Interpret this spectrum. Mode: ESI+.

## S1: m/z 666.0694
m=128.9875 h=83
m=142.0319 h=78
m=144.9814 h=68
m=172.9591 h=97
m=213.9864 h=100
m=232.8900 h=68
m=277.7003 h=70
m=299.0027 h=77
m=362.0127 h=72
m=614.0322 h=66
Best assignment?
Reads as inorganic or metal-containing ion. RT = 15.8 min Collision energy 50.

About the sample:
Sample origin: Homo sapiens (uninfected)
MS platform: Thermo Orbitrap Exploris 240
Time: 12 h
Material: red blood cells
Treatment: vehicle (DMSO)
Health: uninfected
This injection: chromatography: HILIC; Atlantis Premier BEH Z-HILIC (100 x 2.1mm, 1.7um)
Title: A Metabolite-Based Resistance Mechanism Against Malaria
